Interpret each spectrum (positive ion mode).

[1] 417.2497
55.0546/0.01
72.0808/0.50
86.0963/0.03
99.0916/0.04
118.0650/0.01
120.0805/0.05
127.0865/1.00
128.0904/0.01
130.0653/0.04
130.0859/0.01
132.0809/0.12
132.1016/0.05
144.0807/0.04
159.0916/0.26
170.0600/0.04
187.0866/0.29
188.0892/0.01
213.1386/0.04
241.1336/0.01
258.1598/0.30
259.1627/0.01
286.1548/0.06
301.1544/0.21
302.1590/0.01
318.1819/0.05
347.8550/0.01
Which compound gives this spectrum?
Ion C22H33N4O4+, likely [M+H]+ of C22H32N4O4; structure open. Class: Polypeptides. tR 4.0 min.
Assigned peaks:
72.0808 C4H10N+
120.0805 C8H10N+
127.0865 C6H11N2O+
130.0653 C9H8N+
132.0809 C9H10N+
132.1016 C6H14NO2+
144.0807 C10H10N+
159.0916 C10H11N2+
187.0866 C11H11N2O+
213.1386 C14H17N2+
258.1598 C15H20N3O+
286.1548 C16H20N3O2+
301.1544 C17H21N2O3+
318.1819 C17H24N3O3+ (C5H9NO lost)
Ranked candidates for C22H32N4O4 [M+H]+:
0.08 CC(C)CC(NC(=O)C(Cc1c[nH]c2ccccc12)NC(=O)C(N)C(C)C)C(=O)O
0.05 CCC(C)C(NC(=O)C(Cc1c[nH]c2ccccc12)NC(=O)C(N)C(C)C)C(=O)O
0.87 not listed

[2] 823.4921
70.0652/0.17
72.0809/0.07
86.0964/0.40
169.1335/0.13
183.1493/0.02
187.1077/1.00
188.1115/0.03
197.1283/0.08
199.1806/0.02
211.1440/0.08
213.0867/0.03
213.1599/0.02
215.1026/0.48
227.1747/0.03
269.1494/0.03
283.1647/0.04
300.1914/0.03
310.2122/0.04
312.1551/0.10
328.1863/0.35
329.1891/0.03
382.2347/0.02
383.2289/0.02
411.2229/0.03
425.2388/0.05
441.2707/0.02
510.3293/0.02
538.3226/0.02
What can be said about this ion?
Fragments with one fitting formula: 169.1335 C9H17N2O+, 86.0964 C5H12N+, 72.0809 C4H10N+, 70.0652 C4H8N+. Possible markers: 86.0964 (leucine or isoleucine immonium), 70.0652 (proline immonium). Formula: undetermined. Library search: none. tR 3.7 min.

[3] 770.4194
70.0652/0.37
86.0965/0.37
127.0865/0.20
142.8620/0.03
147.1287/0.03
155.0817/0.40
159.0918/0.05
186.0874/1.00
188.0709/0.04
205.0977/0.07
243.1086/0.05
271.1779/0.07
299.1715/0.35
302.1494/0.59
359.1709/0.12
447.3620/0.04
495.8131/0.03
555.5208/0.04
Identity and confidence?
Fragments with one fitting formula: 155.0817 C7H11N2O2+, 127.0865 C6H11N2O+, 86.0965 C5H12N+, 70.0652 C4H8N+. Possible markers: 86.0965 (leucine or isoleucine immonium), 70.0652 (proline immonium). Formula: undetermined. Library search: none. tR 3.8 min.

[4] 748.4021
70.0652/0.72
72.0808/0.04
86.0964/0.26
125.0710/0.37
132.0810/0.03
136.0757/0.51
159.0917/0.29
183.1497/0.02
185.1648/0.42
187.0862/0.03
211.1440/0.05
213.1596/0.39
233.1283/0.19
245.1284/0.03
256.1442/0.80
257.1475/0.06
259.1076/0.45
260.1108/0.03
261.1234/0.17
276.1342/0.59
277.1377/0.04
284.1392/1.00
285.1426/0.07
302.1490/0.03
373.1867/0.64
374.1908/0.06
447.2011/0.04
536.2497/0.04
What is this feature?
Best ion formula, uncertain: C39H54N7O8+. tR 3.8 min.
Assigned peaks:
70.0652 C4H8N+
72.0808 C4H10N+
86.0964 C5H12N+
125.0710 C6H9N2O+
136.0757 C8H10NO+
159.0917 C10H11N2+
185.1648 C10H21N2O+
211.1440 C11H19N2O2+
213.1596 C11H21N2O2+
233.1283 C13H17N2O2+
256.1442 C15H18N3O+
259.1076 C14H15N2O3+
261.1234 C14H17N2O3+
276.1342 C14H18N3O3+
284.1392 C16H18N3O2+
447.2011 C24H31O8+

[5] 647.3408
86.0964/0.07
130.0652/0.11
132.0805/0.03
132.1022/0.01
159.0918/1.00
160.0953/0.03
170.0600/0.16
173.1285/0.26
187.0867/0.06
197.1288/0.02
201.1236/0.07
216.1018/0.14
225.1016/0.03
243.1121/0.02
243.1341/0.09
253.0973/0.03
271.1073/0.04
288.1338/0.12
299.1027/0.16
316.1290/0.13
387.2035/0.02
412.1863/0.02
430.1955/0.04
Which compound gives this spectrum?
Best ion formula, uncertain: C31H47N6O9+. tR 3.9 min.
Assigned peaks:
86.0964 C5H12N+
130.0652 C9H8N+
159.0918 C10H11N2+
170.0600 C11H8NO+
173.1285 C8H17N2O2+
187.0867 C11H11N2O+
201.1236 C9H17N2O3+
216.1018 C13H14NO2+
243.1341 C11H19N2O4+
271.1073 C15H15N2O3+
288.1338 C15H18N3O3+
299.1027 C16H15N2O4+
316.1290 C16H18N3O4+

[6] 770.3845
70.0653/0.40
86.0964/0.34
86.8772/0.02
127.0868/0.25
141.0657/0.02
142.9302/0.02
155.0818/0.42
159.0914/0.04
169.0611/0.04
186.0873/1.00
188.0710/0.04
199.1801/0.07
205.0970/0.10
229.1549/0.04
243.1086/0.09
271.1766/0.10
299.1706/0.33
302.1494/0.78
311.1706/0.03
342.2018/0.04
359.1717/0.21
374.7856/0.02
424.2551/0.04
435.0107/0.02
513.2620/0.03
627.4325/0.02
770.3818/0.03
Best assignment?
Fragments with one fitting formula: 155.0818 C7H11N2O2+, 127.0868 C6H11N2O+, 86.0964 C5H12N+, 70.0653 C4H8N+. Possible markers: 86.0964 (leucine or isoleucine immonium), 70.0653 (proline immonium). Formula: undetermined. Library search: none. tR 3.8 min.

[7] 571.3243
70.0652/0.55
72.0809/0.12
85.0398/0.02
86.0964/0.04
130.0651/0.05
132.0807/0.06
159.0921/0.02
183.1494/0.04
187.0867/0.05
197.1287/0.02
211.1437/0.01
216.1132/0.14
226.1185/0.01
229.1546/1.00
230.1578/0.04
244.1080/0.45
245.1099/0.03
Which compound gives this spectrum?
Fragments with one fitting formula: 132.0807 C9H10N+, 72.0809 C4H10N+, 70.0652 C4H8N+. Possible markers: 70.0652 (proline immonium). Formula: undetermined. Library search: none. tR 3.8 min.

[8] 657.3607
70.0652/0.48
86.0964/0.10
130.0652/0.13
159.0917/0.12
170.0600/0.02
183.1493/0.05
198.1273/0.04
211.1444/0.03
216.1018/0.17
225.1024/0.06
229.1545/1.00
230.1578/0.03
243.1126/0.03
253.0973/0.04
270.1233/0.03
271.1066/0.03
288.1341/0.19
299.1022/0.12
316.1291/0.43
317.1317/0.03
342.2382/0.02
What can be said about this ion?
Best ion formula, uncertain: C33H49N6O8+. tR 4.1 min.
Assigned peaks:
70.0652 C4H8N+
86.0964 C5H12N+
130.0652 C9H8N+
159.0917 C10H11N2+
183.1493 C10H19N2O+
198.1273 C14H16N+
216.1018 C13H14NO2+
225.1024 C14H13N2O+
229.1545 C11H21N2O3+
253.0973 C15H13N2O2+
288.1341 C15H18N3O3+
299.1022 C16H15N2O4+
316.1291 C16H18N3O4+
Ranked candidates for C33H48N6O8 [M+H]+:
0.08 CCC(C)C(NC(=O)C1CCCN1C(=O)C(NC(=O)C(Cc1c[nH]c2ccccc12)NC(=O)C(N)CCC(=O)O)C(C)CC)C(=O)O (in silico)
0.04 CCC(C)C(N)C(=O)NC(CCC(=O)O)C(=O)NC(Cc1c[nH]c2ccccc12)C(=O)N1CCCC1C(=O)NC(CC(C)C)C(=O)O (in silico)
0.88 not listed

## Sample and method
Source given for the study: Mammalia
Acquired on: Q Exactive
Material: in vitro digested food
Method: LC-MS/MS, Q Exactive, DDA
Extract: 50% methanol
Study: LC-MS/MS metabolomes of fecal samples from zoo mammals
Keywords: Feces
MassIVE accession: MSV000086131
